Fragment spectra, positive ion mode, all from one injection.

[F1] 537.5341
281.2960: 19, 282.2797: 100 C18H36NO+, 283.2834: 26, 299.3062: 29 C18H39N2O+, 300.3114: 8, 318.7914: 18, 336.8027: 10, 363.7885: 5, 371.1666: 7, 381.8017: 16, 408.7872: 21, 426.7989: 8, 453.7819: 7, 471.7953: 6
ID: Tentatively N-[2-(hexadecanoylamino)ethyl]hexadecanamide, CCCCCCCCCCCCCCCC(=O)NCCNC(=O)CCCCCCCCCCCCCCC or a related isomer (C34H68N2O2, [M+H]+). Likely class: Fatty Acyls. (p = 0.64). Retention time: 641 s.
Structure candidates for C34H68N2O2 [M+H]+, most likely first: N-[2-(hexadecanoylamino)ethyl]hexadecanamide, CCCCCCCCCCCCCCCC(=O)NCCNC(=O)CCCCCCCCCCCCCCC (0.64); other (0.36)

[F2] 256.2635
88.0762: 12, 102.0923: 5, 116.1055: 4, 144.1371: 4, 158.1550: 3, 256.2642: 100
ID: Likely formula C16H33NO ([M+H]+, ion C16H34NO+). Retention time: 475 s.

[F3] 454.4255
93.0701: 6 C7H9+, 121.1010: 13 C9H13+, 138.1277: 68 C9H16N+, 139.1310: 7, 166.1224: 71 C10H16NO+, 167.1253: 9, 184.1327: 48 C10H18NO2+, 268.2999: 23 C18H38N+ loss of C10H18O3, 270.3157: 100 C18H40N+ loss of C10H16O3, 271.3192: 23, 408.4207: 29 C27H54NO+ loss of CH2O2, 409.4244: 9, 436.4149: 23 C28H54NO2+ loss of H2O, 437.4193: 7
ID: Tentatively 10-(octadecylamino)-10-oxodecanoic acid, CCCCCCCCCCCCCCCCCCNC(=O)CCCCCCCCC(=O)O or a related isomer (C28H55NO3, [M+H]+). Likely class: Fatty Acyls. (p = 0.69). Retention time: 557 s.
Structure candidates for C28H55NO3 [M+H]+, most likely first: 10-(octadecylamino)-10-oxodecanoic acid, CCCCCCCCCCCCCCCCCCNC(=O)CCCCCCCCC(=O)O (0.69); other (0.31)

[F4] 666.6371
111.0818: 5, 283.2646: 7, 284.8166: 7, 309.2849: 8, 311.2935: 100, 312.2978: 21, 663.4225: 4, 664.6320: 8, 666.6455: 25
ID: Likely siloxane background ion. This scan alone may not settle the call. (p = 0.93). Retention time: 571 s.

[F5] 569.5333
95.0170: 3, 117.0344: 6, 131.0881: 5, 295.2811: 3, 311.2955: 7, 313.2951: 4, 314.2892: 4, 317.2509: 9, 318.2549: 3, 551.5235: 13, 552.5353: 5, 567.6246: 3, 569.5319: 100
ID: Likely inorganic or metal-containing ion. This scan alone may not settle the call. (p = 0.78). Retention time: 508 s.

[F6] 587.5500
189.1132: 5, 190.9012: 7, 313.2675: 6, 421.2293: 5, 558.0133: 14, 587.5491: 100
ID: Composition C36H72N2NaO2+; not identified further. Another ion of the same compound would help confirm this. Retention time: 636 s.

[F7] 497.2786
324.0114: 5, 441.2156: 31 C24H35NaO4P+ loss of C4H8, 442.2184: 8, 497.2794: 100 precursor
ID: Tentatively bis(2,4-ditert-butylphenyl) hydrogen phosphate, CC(C)(C)c1ccc(OP(=O)(O)Oc2ccc(C(C)(C)C)cc2C(C)(C)C)c(C(C)(C)C)c1 (C28H43O4P, [M+Na]+). Likely class: Organic phosphoric acids and derivatives. Another ion of the same compound would help confirm this. (p = 0.51). Retention time: 508 s.

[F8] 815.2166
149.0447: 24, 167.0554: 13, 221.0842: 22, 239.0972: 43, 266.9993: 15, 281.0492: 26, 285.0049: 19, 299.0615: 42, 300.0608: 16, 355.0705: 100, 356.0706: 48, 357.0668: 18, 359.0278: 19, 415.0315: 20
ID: Fragments with one fitting formula: 149.0447 C5H9O5+. Formula: undetermined. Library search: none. Retention time: 628 s.

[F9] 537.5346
253.0385: 12, 281.2952: 18 C18H37N2+, 282.2798: 100 C18H36NO+, 283.2831: 17, 299.3071: 14, 309.1046: 17, 355.0681: 7, 363.7854: 8, 365.1655: 27, 366.1738: 6, 408.7883: 6, 426.8006: 7, 499.2728: 12, 500.2760: 5
ID: Tentatively N-[2-(hexadecanoylamino)ethyl]hexadecanamide, CCCCCCCCCCCCCCCC(=O)NCCNC(=O)CCCCCCCCCCCCCCC or a related isomer (C34H68N2O2, [M+H]+). (p = 0.60). Retention time: 591 s.
Structure candidates for C34H68N2O2 [M+H]+, most likely first: N-[2-(hexadecanoylamino)ethyl]hexadecanamide, CCCCCCCCCCCCCCCC(=O)NCCNC(=O)CCCCCCCCCCCCCCC (0.60); 2-hexyl-N-[2-(2-hexyldecanoylamino)ethyl]decanamide, CCCCCCCCC(CCCCCC)C(=O)NCCNC(=O)C(CCCCCC)CCCCCCCC (0.04); other (0.36)

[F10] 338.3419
83.0855: 94 C6H11+, 93.0703: 47 C7H9+, 95.0857: 57 C7H11+, 97.0643: 44 C6H9O+, 97.1014: 84 C7H13+, 100.0751: 48 C5H10NO+, 107.0864: 55 C8H11+, 109.1011: 58 C8H13+, 111.0810: 50 C7H11O+, 114.0911: 69 C6H12NO+, 121.1009: 68 C9H13+, 128.1066: 50 C7H14NO+, 135.1173: 100 C10H15+, 338.3401: 72 precursor
ID: Likely formula C22H43NO ([M+H]+, ion C22H44NO+). Likely class: Fatty Acyls. (p = 0.96). Retention time: 558 s.

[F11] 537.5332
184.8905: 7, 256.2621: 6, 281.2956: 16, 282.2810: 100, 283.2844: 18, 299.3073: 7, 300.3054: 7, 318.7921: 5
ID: Composition C34H69N2O2+; not identified further. This scan alone may not settle the call. Retention time: 570 s.

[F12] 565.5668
281.2946: 18 C18H37N2+, 282.2792: 100 C18H36NO+, 283.2827: 19, 299.3053: 23 C18H39N2O+, 300.3083: 5, 309.3261: 18 C20H41N2+, 310.3106: 99 C20H40NO+, 311.3138: 21, 312.3161: 2, 327.3365: 21 C20H43N2O+, 328.3392: 5, 565.5683: 8 precursor
ID: [M+H]+ of C36H72N2O2; probably N-[2-(hexadecanoylamino)ethyl]octadecanamide, CCCCCCCCCCCCCCCCCC(=O)NCCNC(=O)CCCCCCCCCCCCCCC or a near isomer. Likely class: Fatty Acyls. (p = 0.73). Retention time: 604 s.
Structure candidates for C36H72N2O2 [M+H]+, most likely first: N-[2-(hexadecanoylamino)ethyl]octadecanamide, CCCCCCCCCCCCCCCCCC(=O)NCCNC(=O)CCCCCCCCCCCCCCC (0.73); other (0.27)

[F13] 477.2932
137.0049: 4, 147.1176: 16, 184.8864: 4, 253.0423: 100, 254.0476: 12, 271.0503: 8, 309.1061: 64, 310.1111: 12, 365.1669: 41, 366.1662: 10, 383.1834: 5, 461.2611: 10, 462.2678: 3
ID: Formula candidates: C30H41N2OS+, score 0.28. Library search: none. Retention time: 588 s.

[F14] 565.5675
281.2940: 14 C18H37N2+, 282.2789: 100 C18H36NO+, 283.2807: 20, 284.2922: 5, 299.3071: 27, 300.3086: 5, 309.3279: 20, 310.3112: 95 C20H40NO+, 311.3141: 32, 312.3200: 4, 327.3382: 32, 328.3409: 5, 562.3988: 5, 563.3872: 6
ID: Tentative composition C36H73N2O2+. This spectrum alone may not be enough to confirm it. (p = 0.82). Retention time: 637 s.
Structure candidates for C36H72N2O2 [M+H]+, most likely first: N-[2-(hexadecanoylamino)ethyl]octadecanamide, CCCCCCCCCCCCCCCCCC(=O)NCCNC(=O)CCCCCCCCCCCCCCC (0.11); CCCCCCCCCCCCCCCC(=O)NCCN(CC)C(=O)CCCCCCCCCCCCCCC (in silico) (0.05); other (0.84)

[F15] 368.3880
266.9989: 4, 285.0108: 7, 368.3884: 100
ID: Likely siloxane background ion. (p = 0.95). Retention time: 631 s.

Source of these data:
Sample origin: Acinonyx jubatus
MS platform: maXis
Run details: health: unhealthy (liver necrosis syndrome or other condition); material: feces
Title: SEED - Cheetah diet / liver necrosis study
